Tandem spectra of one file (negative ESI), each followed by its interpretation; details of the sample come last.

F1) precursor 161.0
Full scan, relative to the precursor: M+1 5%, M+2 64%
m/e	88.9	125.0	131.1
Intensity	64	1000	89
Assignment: Ion formula probably C6H3Cl2O-. May be an in-source fragment. Retention 42.6 min. Energy setting: 35.

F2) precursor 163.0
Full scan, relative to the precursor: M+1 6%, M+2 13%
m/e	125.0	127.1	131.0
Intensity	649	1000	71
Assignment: Ion formula probably C6H3Cl2O-. The selected precursor is its M+2 isotope peak. Retention 42.8 min. Energy setting: 35.

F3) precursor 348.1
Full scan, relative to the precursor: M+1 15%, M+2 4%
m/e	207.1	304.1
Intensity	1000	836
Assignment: Tentatively Ampicillin, CC1(C)SC2C(NC(=O)C(N)c3ccccc3)C(=O)N2C1C(=O)O or a related isomer (C16H19N3O4S, [M-H]-). Retention 42.6 min. Energy setting: 35.
Ranked candidates for C16H19N3O4S [M-H]-: Ampicillin, CC1(C)SC2C(NC(=O)C(N)c3ccccc3)C(=O)N2C1C(=O)O: 0.49; Penicillin T, CC1(C)SC2C(NC(=O)Cc3ccc(N)cc3)C(=O)N2C1C(=O)O: 0.06; other: 0.45

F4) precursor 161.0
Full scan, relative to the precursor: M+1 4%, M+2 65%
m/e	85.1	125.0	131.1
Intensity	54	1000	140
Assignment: Ion formula probably C6H3Cl2O-. This scan alone may not settle the call. Retention 42.6 min. Energy setting: 35.

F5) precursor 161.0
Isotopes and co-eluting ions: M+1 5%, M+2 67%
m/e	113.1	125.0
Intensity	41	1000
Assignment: Ion formula probably C6H3Cl2O-. This scan alone may not settle the call. Retention 42.5 min. Energy setting: 35.

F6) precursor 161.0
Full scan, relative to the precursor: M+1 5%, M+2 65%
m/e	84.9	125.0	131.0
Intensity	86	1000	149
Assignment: Likely inorganic or metal-containing ion. Retention 42.3 min. Energy setting: 35.

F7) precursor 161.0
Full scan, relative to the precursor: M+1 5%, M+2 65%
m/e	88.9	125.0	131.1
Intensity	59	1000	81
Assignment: Ion formula probably C6H3Cl2O-. This scan alone may not settle the call. Retention 42.5 min. Energy setting: 35.

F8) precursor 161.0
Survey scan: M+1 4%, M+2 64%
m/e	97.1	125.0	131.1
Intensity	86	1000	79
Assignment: Ion formula probably C6H3Cl2O-. This scan alone may not settle the call. Retention 42.7 min. Energy setting: 35.

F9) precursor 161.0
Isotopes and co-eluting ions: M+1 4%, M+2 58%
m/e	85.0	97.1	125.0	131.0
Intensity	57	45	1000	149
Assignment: Ion formula probably C6H3Cl2O-. This scan alone may not settle the call. Retention 42.6 min. Energy setting: 35.

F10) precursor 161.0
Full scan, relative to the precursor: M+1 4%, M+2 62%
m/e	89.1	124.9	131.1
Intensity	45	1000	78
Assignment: Ion formula probably C6H3Cl2O-. This scan alone may not settle the call. Retention 42.8 min. Energy setting: 35.

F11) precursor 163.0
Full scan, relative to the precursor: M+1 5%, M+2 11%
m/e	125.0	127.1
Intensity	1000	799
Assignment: Ion formula probably C6H3Cl2O-. The selected precursor is its M+2 isotope peak. Retention 42.7 min. Energy setting: 35.

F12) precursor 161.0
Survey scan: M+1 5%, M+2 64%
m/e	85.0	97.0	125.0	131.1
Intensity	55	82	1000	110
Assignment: Ion formula probably C6H3Cl2O-. May be an in-source fragment. Retention 42.4 min. Energy setting: 35.

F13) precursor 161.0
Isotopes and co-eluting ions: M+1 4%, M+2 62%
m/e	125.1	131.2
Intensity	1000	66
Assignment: Ion formula probably C6H3Cl2O-. This scan alone may not settle the call. Retention 42.8 min. Energy setting: 35.

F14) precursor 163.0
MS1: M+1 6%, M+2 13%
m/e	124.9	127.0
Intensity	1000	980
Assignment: Ion formula probably C6H3Cl2O-. The selected precursor is its M+2 isotope peak. Retention 42.6 min. Energy setting: 35.

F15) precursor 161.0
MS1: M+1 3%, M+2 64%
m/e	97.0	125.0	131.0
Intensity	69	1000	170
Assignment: Ion formula probably C6H3Cl2O-. This scan alone may not settle the call. Retention 42.6 min. Energy setting: 35.

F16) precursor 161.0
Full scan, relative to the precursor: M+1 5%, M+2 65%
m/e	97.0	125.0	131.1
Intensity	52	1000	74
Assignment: Ion formula probably C6H3Cl2O-. May be an in-source fragment. Retention 42.3 min. Energy setting: 35.

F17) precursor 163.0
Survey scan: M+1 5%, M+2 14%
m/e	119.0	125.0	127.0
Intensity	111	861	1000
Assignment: Ion formula probably C6H3Cl2O-. The selected precursor is its M+2 isotope peak. Retention 42.8 min. Energy setting: 35.

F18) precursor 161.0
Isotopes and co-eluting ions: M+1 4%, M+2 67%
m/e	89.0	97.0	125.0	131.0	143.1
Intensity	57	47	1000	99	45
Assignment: Ion formula probably C6H3Cl2O-. May be an in-source fragment. Retention 42.9 min. Energy setting: 35.

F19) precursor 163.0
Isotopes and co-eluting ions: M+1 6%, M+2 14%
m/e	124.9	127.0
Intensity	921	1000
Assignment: Ion formula probably C6H3Cl2O-. The selected precursor is its M+2 isotope peak. Retention 42.7 min. Energy setting: 35.

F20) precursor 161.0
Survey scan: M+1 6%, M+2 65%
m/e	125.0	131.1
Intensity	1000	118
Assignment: Ion formula probably C6H3Cl2O-. This scan alone may not settle the call. Retention 42.7 min. Energy setting: 35.

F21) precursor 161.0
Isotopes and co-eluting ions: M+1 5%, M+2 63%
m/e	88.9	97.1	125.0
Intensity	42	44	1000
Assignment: Ion formula probably C6H3Cl2O-. This scan alone may not settle the call. Retention 42.4 min. Energy setting: 35.

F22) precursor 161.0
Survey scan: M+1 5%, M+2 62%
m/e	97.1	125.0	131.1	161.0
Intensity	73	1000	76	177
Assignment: Ion formula probably C6H3Cl2O-. This scan alone may not settle the call. Retention 42.5 min. Energy setting: 35.

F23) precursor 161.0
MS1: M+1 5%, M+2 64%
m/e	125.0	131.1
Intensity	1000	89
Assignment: Ion formula probably C6H3Cl2O-. May be an in-source fragment. Retention 42.4 min. Energy setting: 35.

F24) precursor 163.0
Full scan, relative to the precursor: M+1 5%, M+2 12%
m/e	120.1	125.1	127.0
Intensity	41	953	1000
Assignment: Ion formula probably C6H3Cl2O-. The selected precursor is its M+2 isotope peak. Retention 42.5 min. Energy setting: 35.

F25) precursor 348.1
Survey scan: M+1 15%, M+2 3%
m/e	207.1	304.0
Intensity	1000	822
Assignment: Ion formula probably C16H18N3O4S-. This scan alone may not settle the call. Retention 42.6 min. Energy setting: 35.

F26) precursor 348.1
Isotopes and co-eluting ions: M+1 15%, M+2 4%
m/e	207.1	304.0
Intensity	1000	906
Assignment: Ion formula probably C16H18N3O4S-. This scan alone may not settle the call. Retention 42.6 min. Energy setting: 35.

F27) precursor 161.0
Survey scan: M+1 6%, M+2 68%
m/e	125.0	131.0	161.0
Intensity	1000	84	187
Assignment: Ion formula probably C6H3Cl2O-. May be an in-source fragment. Retention 42.4 min. Energy setting: 35.

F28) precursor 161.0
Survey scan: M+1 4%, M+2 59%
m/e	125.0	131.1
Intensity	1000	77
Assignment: Ion formula probably C6H3Cl2O-. This scan alone may not settle the call. Retention 42.7 min. Energy setting: 35.

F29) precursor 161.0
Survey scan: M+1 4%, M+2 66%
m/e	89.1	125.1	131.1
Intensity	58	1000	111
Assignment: Ion formula probably C6H3Cl2O-. This scan alone may not settle the call. Retention 42.8 min. Energy setting: 35.

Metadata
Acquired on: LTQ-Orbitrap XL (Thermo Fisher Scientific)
Run details: a blank or control run
Project: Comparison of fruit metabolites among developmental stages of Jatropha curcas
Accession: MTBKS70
